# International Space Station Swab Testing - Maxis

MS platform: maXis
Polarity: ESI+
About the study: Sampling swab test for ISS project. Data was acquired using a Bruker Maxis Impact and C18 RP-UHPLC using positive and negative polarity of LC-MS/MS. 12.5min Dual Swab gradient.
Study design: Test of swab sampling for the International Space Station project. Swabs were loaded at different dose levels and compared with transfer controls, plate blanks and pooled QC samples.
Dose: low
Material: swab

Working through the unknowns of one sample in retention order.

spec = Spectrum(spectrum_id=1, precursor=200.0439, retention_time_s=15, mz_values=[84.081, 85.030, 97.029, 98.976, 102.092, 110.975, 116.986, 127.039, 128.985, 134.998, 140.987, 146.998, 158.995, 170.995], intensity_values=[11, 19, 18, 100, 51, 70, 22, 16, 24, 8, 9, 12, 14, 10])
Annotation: Probably not a sample metabolite as such: calcium adduct ion, CaC4H13N2O3Na+. Estimated probability 0.69.

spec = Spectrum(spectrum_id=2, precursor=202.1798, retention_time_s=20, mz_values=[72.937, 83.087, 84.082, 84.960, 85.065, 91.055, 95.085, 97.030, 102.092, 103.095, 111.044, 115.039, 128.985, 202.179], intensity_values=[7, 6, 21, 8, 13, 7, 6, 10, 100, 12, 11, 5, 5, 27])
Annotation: C11H24NO2+; most likely C11H23NO2 as [M+H]+. No structure assigned. Estimated probability 0.78.
Peaks:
  m/z 83.087 C6H11+
  m/z 84.082 C5H10N+
  m/z 85.065 C5H9O+
  m/z 91.055 C7H7+
  m/z 95.085 C7H11+
  m/z 102.092 C5H12NO+
  m/z 202.179 precursor
Possible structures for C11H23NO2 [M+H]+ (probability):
  4-Hydroxy-1-(2-hydroxyethyl)-2,2,6,6-tetramethylpiperidine, CC1(C)CC(O)CC(C)(C)N1CCO, p=0.30
  not listed, p=0.70

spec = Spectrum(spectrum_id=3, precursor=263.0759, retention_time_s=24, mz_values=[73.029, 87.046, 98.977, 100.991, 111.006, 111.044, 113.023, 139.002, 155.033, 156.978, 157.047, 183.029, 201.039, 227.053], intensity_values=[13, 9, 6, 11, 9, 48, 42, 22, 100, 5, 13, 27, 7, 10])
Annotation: Ion formula probably C10H15O8+. Estimated probability 0.69.
Peaks:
  m/z 73.029 C3H5O2+
  m/z 87.046 C4H7O2+
  m/z 111.006 C5H3O3+
  m/z 111.044 C6H7O2+
  m/z 113.023 C5H5O3+
  m/z 155.033 C7H7O4+
  m/z 183.029 C8H7O5+ (C2H8O3 lost)
  m/z 201.039 C8H9O6+ (C2H6O2 lost)
  m/z 227.053 C10H11O6+ (2 H2O lost)

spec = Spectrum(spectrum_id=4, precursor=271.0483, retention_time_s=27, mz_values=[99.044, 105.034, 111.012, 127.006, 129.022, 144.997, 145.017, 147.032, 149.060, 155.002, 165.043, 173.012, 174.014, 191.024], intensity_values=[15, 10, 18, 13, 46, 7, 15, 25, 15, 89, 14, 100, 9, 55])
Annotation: Likely metal adduct ion. Estimated probability 0.62.

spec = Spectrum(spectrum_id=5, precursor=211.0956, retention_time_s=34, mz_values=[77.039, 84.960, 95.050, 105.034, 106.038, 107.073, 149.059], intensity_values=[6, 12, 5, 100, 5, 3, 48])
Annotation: Tentatively 2-(2-Hydroxyethoxy)ethyl benzoate, O=C(OCCOCCO)c1ccccc1 or a related isomer (C11H14O4, [M+H]+). Estimated probability 0.52.
Peaks:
  m/z 77.039 C6H5+
  m/z 95.050 C6H7O+
  m/z 105.034 C7H5O+
  m/z 149.059 C9H9O2+ (C2H6O2 lost)
Possible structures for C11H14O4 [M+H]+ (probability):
  2-(2-Hydroxyethoxy)ethyl benzoate, O=C(OCCOCCO)c1ccccc1, p=0.43
  not listed, p=0.57

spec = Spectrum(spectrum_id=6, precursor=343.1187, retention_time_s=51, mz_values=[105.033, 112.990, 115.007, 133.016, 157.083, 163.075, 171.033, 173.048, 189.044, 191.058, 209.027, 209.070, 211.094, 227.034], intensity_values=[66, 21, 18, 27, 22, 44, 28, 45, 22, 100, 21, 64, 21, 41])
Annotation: Probably not a sample metabolite as such: calcium adduct ion, CaC18H23O4+. Estimated probability 0.53.

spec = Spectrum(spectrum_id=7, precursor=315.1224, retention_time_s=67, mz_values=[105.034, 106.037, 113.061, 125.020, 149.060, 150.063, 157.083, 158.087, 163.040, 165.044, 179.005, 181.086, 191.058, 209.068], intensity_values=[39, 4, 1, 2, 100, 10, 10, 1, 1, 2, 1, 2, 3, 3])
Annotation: Ion formula probably C18H19O5+. A better scan would help confirm this. Estimated probability 0.66.
Peaks:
  m/z 105.034 C7H5O+
  m/z 149.060 C9H9O2+
Possible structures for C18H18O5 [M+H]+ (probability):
  Diethylene glycol dibenzoate, O=C(OCCOCCOC(=O)c1ccccc1)c1ccccc1, p=0.44
  not listed, p=0.56

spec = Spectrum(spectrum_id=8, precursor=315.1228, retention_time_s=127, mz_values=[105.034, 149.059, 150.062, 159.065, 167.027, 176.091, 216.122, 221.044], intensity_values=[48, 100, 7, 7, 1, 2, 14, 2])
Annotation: [M+H]+ of C18H18O5; probably Diethylene glycol dibenzoate, O=C(OCCOCCOC(=O)c1ccccc1)c1ccccc1 or a near isomer. Estimated probability 0.88.
Peaks:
  m/z 105.034 C7H5O+
  m/z 149.059 C9H9O2+
  m/z 159.065 C7H11O4+
Possible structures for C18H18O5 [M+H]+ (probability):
  Diethylene glycol dibenzoate, O=C(OCCOCCOC(=O)c1ccccc1)c1ccccc1, p=0.44
  not listed, p=0.56

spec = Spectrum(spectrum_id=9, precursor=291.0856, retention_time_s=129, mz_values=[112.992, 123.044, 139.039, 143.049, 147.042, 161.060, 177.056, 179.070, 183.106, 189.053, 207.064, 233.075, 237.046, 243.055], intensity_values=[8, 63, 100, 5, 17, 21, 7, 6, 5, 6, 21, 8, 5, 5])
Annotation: Likely epicatechin, Oc1cc(O)c2c(c1)OC(c1ccc(O)c(O)c1)C(O)C2 (C15H14O6, [M+H]+). Class: Flavonoids. Estimated probability 0.81.
Peaks:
  m/z 123.044 C7H7O2+
  m/z 139.039 C7H7O3+
  m/z 143.049 C10H7O+
  m/z 161.060 C10H9O2+
  m/z 177.056 C10H9O3+
  m/z 179.070 C10H11O3+
  m/z 207.064 C11H11O4+ (C4H4O2 lost)
Possible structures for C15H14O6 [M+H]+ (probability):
  epicatechin, Oc1cc(O)c2c(c1)OC(c1ccc(O)c(O)c1)C(O)C2, p=0.81
  not listed, p=0.19

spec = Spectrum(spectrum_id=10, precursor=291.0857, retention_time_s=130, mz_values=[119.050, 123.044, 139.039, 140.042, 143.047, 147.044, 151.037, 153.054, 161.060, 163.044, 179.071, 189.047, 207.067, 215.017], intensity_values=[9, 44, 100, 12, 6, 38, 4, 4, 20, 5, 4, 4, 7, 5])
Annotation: Likely epicatechin, Oc1cc(O)c2c(c1)OC(c1ccc(O)c(O)c1)C(O)C2 (C15H14O6, [M+H]+). Class: Flavonoids. Estimated probability 0.81.
Peaks:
  m/z 119.050 C8H7O+
  m/z 123.044 C7H7O2+
  m/z 139.039 C7H7O3+
  m/z 147.044 C9H7O2+
  m/z 161.060 C10H9O2+
  m/z 179.071 C10H11O3+
  m/z 207.067 C11H11O4+ (C4H4O2 lost)
Possible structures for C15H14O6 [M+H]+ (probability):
  epicatechin, Oc1cc(O)c2c(c1)OC(c1ccc(O)c(O)c1)C(O)C2, p=0.81
  not listed, p=0.19

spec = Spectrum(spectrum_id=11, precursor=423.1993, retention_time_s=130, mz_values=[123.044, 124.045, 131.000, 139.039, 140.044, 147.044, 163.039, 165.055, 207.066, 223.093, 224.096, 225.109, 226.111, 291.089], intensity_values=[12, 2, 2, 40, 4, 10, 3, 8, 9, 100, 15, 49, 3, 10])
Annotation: Ion formula probably C20H32NaO8+. Class: Macrolides and analogues. Estimated probability 0.86.
Peaks:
  m/z 123.044 C7H7O2+
  m/z 139.039 C7H7O3+
  m/z 147.044 C9H7O2+
  m/z 165.055 C9H9O3+
  m/z 207.066 C11H11O4+
  m/z 223.093 C10H16NaO4+
  m/z 225.109 C10H18NaO4+

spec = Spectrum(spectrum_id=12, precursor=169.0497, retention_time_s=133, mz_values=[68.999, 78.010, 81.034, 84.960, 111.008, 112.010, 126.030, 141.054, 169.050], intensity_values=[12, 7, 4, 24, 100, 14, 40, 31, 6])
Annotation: Tentatively 2,6-Dimethoxyquinone, COC1=CC(=O)C=C(OC)C1=O (C8H8O4, [M+H]+). Class: Organooxygen compounds. Estimated probability 0.60.
Peaks:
  m/z 68.999 C3HO2+
  m/z 81.034 C5H5O+ (C3H4O3 lost)
  m/z 111.008 C5H3O3+ (C3H6O lost)
  m/z 141.054 C7H9O3+ (CO lost)
  m/z 169.050 precursor
Possible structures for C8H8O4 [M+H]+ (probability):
  2,6-Dimethoxyquinone, COC1=CC(=O)C=C(OC)C1=O, p=0.60
  2,5-Dimethoxy-1,4-benzoquinone, COC1=CC(=O)C(OC)=CC1=O, p=0.14
  4,5-dimethoxycyclohexa-3,5-diene-1,2-dione, COC1=CC(=O)C(=O)C=C1OC, p=0.05
  3,5-dimethoxycyclohexa-3,5-diene-1,2-dione, COC1=CC(=O)C(=O)C(OC)=C1, p=0.04
  not listed, p=0.17

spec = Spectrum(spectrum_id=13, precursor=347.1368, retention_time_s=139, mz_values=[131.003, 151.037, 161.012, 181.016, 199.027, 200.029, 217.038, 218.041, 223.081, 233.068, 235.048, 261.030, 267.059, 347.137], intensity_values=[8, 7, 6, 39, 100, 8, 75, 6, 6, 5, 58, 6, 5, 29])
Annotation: Likely metal adduct ion. Estimated probability 0.68.

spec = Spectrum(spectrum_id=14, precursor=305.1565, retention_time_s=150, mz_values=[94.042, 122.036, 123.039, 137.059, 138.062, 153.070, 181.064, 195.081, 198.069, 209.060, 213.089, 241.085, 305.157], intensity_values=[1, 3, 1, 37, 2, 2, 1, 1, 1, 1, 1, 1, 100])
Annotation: Likely Hexaethylene glycol, OCCOCCOCCOCCOCCOCCO (C12H26O7, [M+Na]+). Another ion of the same compound would help confirm this. Estimated probability 0.77.

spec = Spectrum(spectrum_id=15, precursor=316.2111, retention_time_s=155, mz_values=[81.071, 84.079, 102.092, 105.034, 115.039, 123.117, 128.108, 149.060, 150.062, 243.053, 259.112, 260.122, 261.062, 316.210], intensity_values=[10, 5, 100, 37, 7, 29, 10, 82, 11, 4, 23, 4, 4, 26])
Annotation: C16H30NO5+; most likely C16H29NO5 as [M+H]+. No structure assigned. Class: Fatty Acyls. Estimated probability 0.87.
Peaks:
  m/z 81.071 C6H9+
  m/z 102.092 C5H12NO+
  m/z 105.034 C7H5O+
  m/z 115.039 C5H7O3+
  m/z 123.117 C9H15+
  m/z 128.108 C7H14NO+
  m/z 149.060 C9H9O2+
  m/z 316.210 precursor
Possible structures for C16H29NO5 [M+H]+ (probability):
  COC(=O)CCC(=O)OCCN1C(C)(C)CC(O)CC1(C)C, p=0.21
  COC(=O)CCC(=O)OC1CC(C)(C)N(CCO)C(C)(C)C1 (in silico), p=0.06
  not listed, p=0.73

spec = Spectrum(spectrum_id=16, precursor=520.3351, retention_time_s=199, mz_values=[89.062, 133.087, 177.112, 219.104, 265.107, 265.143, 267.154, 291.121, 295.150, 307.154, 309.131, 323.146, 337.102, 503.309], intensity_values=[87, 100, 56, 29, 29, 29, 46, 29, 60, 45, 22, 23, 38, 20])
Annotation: Likely undecaethylene glycol, OCCOCCOCCOCCOCCOCCOCCOCCOCCOCCOCCO (C22H46O12, [M+NH4]+). Class: Organooxygen compounds. Estimated probability 0.84.
Peaks:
  m/z 89.062 C4H9O2+ from *CCOCCO
  m/z 133.087 C6H13O3+ from *CCOCCOCCO
  m/z 177.112 C8H17O4+ from *CCOCCOCCOCCO
  m/z 219.104 C13H15O3+
  m/z 265.107 C14H17O5+
  m/z 265.143 C15H21O4+
  m/z 503.309 C22H47O12+ (NH3 lost)
Possible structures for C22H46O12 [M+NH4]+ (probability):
  undecaethylene glycol, OCCOCCOCCOCCOCCOCCOCCOCCOCCOCCOCCO, p=0.84
  not listed, p=0.16

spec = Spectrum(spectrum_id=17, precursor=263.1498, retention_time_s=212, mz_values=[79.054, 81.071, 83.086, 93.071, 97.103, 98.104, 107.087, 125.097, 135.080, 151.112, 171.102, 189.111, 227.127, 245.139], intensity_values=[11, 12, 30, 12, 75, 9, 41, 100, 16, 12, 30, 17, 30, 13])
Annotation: Tentatively the lipid MG 9:1;O2 (C12H22O6, [M+H]+). A better scan would help confirm this. Estimated probability 0.69.
Peaks:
  m/z 79.054 C6H7+
  m/z 81.071 C6H9+
  m/z 83.086 C6H11+
  m/z 93.071 C7H9+
  m/z 97.103 C7H13+
  m/z 107.087 C8H11+
  m/z 125.097 C8H13O+
  m/z 135.080 C9H11O+
  m/z 151.112 C10H15O+
  m/z 171.102 C9H15O3+ (C3H8O3 lost)
  m/z 189.111 C9H17O4+ (C3H6O2 lost)
  m/z 227.127 C12H19O4+ (2 H2O lost)
  m/z 245.139 C12H21O5+ (H2O lost)

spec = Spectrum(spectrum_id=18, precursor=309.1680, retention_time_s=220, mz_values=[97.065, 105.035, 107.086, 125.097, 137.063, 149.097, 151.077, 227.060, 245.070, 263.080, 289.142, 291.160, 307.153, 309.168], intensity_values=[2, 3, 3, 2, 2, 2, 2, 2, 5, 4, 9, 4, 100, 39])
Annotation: Ion formula probably C15H26NaO5+. A better scan would help confirm this.

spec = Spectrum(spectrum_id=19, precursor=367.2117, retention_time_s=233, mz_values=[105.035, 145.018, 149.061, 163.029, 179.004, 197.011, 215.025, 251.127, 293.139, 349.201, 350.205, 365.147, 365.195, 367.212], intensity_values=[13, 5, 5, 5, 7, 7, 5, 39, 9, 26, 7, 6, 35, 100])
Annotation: Ion formula probably C20H31O6+. Estimated probability 0.64.
Peaks:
  m/z 105.035 C7H5O+
  m/z 149.061 C9H9O2+
  m/z 197.011 C8H5O6+
  m/z 251.127 C14H19O4+
  m/z 293.139 C16H21O5+ (C4H10O lost)
  m/z 349.201 C20H29O5+ (H2O lost)
  m/z 367.212 precursor

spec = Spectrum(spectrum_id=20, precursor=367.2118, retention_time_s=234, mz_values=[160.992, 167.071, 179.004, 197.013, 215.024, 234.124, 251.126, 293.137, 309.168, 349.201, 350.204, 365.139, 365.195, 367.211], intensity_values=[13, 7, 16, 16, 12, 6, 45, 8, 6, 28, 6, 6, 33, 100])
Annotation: Ion formula probably C20H31O6+.

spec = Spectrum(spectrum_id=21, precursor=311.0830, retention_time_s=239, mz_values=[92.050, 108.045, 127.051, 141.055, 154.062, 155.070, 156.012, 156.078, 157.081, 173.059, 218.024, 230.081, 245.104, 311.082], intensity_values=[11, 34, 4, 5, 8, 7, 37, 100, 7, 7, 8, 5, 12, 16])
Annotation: Tentatively Sulfadimethoxine, COc1cc(NS(=O)(=O)c2ccc(N)cc2)nc(OC)n1 (C12H14N4O4S, [M+H]+). A better scan would help confirm this. Estimated probability 0.59.
Peaks:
  m/z 92.050 C6H6N+
  m/z 108.045 C6H6NO+
  m/z 141.055 C7H9O3+
  m/z 154.062 C6H8N3O2+
  m/z 155.070 C8H11O3+
  m/z 156.012 C6H6NO2S+
  m/z 156.078 C6H10N3O2+
  m/z 218.024 C6H8N3O4S+ (C6H7N lost)
  m/z 245.104 C12H13N4O2+ (H2O2S lost)
  m/z 311.082 precursor
Possible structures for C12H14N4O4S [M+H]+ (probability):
  Sulfadimethoxine, COc1cc(NS(=O)(=O)c2ccc(N)cc2)nc(OC)n1, p=0.59
  sulphamoprine, COc1cc(OC)nc(NS(=O)(=O)c2ccc(N)cc2)n1, p=0.07
  Sulfadoxine, COc1ncnc(NS(=O)(=O)c2ccc(N)cc2)c1OC, p=0.04
  not listed, p=0.30

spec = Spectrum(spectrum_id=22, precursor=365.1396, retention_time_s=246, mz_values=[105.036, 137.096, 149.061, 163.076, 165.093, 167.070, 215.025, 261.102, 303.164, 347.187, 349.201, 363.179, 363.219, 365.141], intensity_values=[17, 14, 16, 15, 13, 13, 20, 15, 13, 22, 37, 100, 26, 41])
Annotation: Ion formula probably C20H22NaO5+. Another ion of the same compound would help confirm this.

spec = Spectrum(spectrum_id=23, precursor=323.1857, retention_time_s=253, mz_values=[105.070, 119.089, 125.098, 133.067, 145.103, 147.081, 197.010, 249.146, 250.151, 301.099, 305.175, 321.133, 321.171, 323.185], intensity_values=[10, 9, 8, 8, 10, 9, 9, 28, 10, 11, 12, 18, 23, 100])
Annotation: Ion formula probably C18H27O5+. Estimated probability 0.53.
Peaks:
  m/z 105.070 C8H9+
  m/z 125.098 C8H13O+
  m/z 133.067 C9H9O+
  m/z 145.103 C11H13+
  m/z 147.081 C10H11O+
  m/z 249.146 C15H21O3+ (C3H6O2 lost)
  m/z 305.175 C18H25O4+ (H2O lost)
  m/z 323.185 precursor

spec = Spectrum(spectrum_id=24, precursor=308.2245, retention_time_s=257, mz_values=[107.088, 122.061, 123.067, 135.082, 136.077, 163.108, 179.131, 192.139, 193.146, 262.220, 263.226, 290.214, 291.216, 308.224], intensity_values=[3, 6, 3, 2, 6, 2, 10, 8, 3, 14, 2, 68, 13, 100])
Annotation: C18H30NO3+; most likely C18H29NO3 as [M+H]+. No structure assigned. A better scan would help confirm this. Estimated probability 0.70.
Peaks:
  m/z 122.061 C7H8NO+
  m/z 136.077 C8H10NO+
  m/z 192.139 C12H18NO+
  m/z 262.220 C17H28NO+ (CH2O2 lost)
  m/z 290.214 C18H28NO2+ (H2O lost)
  m/z 308.224 precursor

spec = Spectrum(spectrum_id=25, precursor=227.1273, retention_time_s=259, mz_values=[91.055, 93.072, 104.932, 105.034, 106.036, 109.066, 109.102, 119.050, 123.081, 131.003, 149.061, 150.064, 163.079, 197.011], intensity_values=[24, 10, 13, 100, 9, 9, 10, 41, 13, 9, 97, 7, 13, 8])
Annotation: Ion formula probably C12H19O4+. Estimated probability 0.56.
Peaks:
  m/z 91.055 C7H7+
  m/z 93.072 C7H9+
  m/z 105.034 C7H5O+
  m/z 109.066 C7H9O+
  m/z 109.102 C8H13+
  m/z 119.050 C8H7O+
  m/z 123.081 C8H11O+
  m/z 149.061 C9H9O2+ (C3H10O2 lost)

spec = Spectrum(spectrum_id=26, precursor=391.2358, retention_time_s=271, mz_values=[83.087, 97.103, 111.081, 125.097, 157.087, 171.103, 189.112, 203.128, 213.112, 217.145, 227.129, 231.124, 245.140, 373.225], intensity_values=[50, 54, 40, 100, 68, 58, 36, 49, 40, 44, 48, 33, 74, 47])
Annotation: Ion formula probably C19H35O8+.
Peaks:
  m/z 83.087 C6H11+
  m/z 97.103 C7H13+
  m/z 111.081 C7H11O+
  m/z 125.097 C8H13O+
  m/z 157.087 C8H13O3+
  m/z 171.103 C9H15O3+
  m/z 189.112 C9H17O4+
  m/z 203.128 C10H19O4+
  m/z 213.112 C11H17O4+
  m/z 217.145 C11H21O4+
  m/z 227.129 C12H19O4+
  m/z 231.124 C11H19O5+
  m/z 245.140 C12H21O5+
  m/z 373.225 C19H33O7+ (H2O lost)

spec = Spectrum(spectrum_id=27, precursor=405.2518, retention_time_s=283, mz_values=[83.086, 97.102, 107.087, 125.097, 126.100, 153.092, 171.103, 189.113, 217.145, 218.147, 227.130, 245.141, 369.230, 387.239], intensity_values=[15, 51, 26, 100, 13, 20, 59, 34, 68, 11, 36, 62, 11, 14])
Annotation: Ion formula probably C20H37O8+.
Peaks:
  m/z 83.086 C6H11+
  m/z 97.102 C7H13+
  m/z 107.087 C8H11+
  m/z 125.097 C8H13O+
  m/z 153.092 C9H13O2+
  m/z 171.103 C9H15O3+
  m/z 189.113 C9H17O4+
  m/z 217.145 C11H21O4+
  m/z 227.130 C12H19O4+
  m/z 245.141 C12H21O5+
  m/z 369.230 C20H33O6+ (2 H2O lost)
  m/z 387.239 C20H35O7+ (H2O lost)

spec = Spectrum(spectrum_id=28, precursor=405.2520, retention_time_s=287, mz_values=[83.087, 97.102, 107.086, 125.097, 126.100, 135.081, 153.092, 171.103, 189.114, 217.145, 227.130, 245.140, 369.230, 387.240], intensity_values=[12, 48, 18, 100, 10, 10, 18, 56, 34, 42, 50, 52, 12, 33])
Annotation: Ion formula probably C20H37O8+.
Peaks:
  m/z 83.087 C6H11+
  m/z 97.102 C7H13+
  m/z 107.086 C8H11+
  m/z 125.097 C8H13O+
  m/z 135.081 C9H11O+
  m/z 153.092 C9H13O2+
  m/z 171.103 C9H15O3+
  m/z 189.114 C9H17O4+
  m/z 217.145 C11H21O4+
  m/z 227.130 C12H19O4+
  m/z 245.140 C12H21O5+
  m/z 369.230 C20H33O6+ (2 H2O lost)
  m/z 387.240 C20H35O7+ (H2O lost)

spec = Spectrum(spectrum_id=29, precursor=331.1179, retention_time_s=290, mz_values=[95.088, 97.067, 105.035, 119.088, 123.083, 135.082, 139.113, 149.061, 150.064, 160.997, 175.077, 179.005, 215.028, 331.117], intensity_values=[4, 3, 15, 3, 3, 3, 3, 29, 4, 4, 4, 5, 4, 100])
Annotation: C18H19O6+; most likely C18H18O6 as [M+H]+. No structure assigned. A better scan would help confirm this. Estimated probability 0.85.
Peaks:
  m/z 95.088 C7H11+
  m/z 97.067 C6H9O+
  m/z 105.035 C7H5O+
  m/z 135.082 C9H11O+
  m/z 149.061 C9H9O2+
  m/z 175.077 C11H11O2+
  m/z 331.117 precursor
Possible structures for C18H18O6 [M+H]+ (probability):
  O=C(OCCOOCCOC(=O)c1ccccc1)c1ccccc1 (in silico), p=0.09
  O=C(OCCOCCOC(=O)c1ccccc1O)c1ccccc1 (in silico), p=0.03
  not listed, p=0.88
